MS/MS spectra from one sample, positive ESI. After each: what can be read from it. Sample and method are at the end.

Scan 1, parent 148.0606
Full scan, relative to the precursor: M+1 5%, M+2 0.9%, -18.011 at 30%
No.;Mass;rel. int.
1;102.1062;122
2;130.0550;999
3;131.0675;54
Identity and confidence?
Tentative composition C5H10NO4+. Much of the strong signal is not assigned to this ion. tR 6.0 min. Energy setting: 35.

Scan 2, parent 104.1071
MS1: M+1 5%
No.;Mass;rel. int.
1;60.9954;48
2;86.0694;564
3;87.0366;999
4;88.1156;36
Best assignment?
Tentative composition C5H14NO+. This scan alone may not settle the call. Much of the strong signal is not assigned to this ion. tR 6.1 min. Energy setting: 35.

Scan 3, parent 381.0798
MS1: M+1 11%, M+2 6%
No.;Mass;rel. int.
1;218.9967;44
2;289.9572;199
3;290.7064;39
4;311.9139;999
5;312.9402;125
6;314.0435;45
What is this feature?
Likely inorganic or metal-containing ion. (p = 0.65). tR 6.2 min. Energy setting: 35.

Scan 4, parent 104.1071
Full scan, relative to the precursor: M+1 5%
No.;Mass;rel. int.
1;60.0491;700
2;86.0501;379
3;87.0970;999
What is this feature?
The ion is C5H14NO+. This scan alone may not settle the call. Much of the strong signal is not assigned to this ion. tR 6.0 min. Energy setting: 35.

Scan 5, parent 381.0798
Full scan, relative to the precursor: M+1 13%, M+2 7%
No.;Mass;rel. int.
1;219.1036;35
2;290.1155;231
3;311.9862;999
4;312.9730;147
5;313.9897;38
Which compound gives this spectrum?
Likely inorganic or metal-containing ion. This scan alone may not settle the call. (p = 0.78). tR 6.3 min. Energy setting: 35.

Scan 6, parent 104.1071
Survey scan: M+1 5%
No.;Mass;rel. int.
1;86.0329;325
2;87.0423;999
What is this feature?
The ion is C5H14NO+. This scan alone may not settle the call. Much of the strong signal is not assigned to this ion. tR 6.0 min. Energy setting: 35.

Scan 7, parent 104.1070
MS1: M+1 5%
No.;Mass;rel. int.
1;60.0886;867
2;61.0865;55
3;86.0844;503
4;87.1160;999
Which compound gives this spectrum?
Tentative composition C5H14NO+. This scan alone may not settle the call. Much of the strong signal is not assigned to this ion. tR 6.1 min. Energy setting: 35.

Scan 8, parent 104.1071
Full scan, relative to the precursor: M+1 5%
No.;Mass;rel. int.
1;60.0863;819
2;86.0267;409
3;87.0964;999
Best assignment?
Tentative composition C5H14NO+. Much of the strong signal is not assigned to this ion. tR 5.9 min. Energy setting: 35.

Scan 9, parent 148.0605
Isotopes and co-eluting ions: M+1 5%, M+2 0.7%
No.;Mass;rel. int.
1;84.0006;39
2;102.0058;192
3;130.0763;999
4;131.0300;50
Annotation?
Tentative composition C5H10NO4+. This scan alone may not settle the call. Much of the strong signal is not assigned to this ion. tR 6.1 min. Energy setting: 35.

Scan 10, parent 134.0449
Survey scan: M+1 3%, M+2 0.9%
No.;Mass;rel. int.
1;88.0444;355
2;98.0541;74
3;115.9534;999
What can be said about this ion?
Tentative composition C4H8NO4+. This scan alone may not settle the call. Much of the strong signal is not assigned to this ion. tR 5.9 min. Energy setting: 35.

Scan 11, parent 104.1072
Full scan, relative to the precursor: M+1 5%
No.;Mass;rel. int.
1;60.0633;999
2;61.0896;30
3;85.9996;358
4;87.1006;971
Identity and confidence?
Tentative composition C5H14NO+. This scan alone may not settle the call. Much of the strong signal is not assigned to this ion. tR 6.1 min. Energy setting: 35.

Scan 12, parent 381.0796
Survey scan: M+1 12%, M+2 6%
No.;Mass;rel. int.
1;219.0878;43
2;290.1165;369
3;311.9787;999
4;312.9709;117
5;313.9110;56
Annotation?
Likely inorganic or metal-containing ion. (p = 0.80). tR 6.2 min. Energy setting: 35.

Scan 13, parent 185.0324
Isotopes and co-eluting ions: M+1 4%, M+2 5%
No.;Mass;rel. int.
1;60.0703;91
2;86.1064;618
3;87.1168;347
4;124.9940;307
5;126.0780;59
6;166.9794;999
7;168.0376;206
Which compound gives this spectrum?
The ion is C5H10KN2O3+. This ion alone may not settle the call. Much of the strong signal is not assigned to this ion. tR 5.9 min. Energy setting: 35.

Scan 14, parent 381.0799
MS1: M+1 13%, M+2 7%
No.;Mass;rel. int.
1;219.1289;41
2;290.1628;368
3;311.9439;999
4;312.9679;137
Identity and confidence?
Likely inorganic or metal-containing ion. This scan alone may not settle the call. (p = 0.78). tR 6.2 min. Energy setting: 35.

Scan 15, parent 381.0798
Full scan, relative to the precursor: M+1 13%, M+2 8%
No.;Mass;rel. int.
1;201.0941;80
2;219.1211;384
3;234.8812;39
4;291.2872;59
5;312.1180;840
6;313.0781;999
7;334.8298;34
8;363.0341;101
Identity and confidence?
Likely inorganic or metal-containing ion. This scan alone may not settle the call. (p = 0.78). tR 6.1 min. Energy setting: 35.

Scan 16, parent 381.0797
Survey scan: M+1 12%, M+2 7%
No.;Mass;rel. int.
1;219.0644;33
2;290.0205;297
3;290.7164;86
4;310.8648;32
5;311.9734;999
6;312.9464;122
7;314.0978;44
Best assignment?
Likely inorganic or metal-containing ion. (p = 0.65). tR 6.2 min. Energy setting: 35.

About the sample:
Listed for the study as a whole: Jatropha curcas, blank sample
Mass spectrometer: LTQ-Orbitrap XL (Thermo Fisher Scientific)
This injection: dev stage: stage 4; isolate: KDRI2022_SE15_JC0004; organism: Jatropha curcas
Study: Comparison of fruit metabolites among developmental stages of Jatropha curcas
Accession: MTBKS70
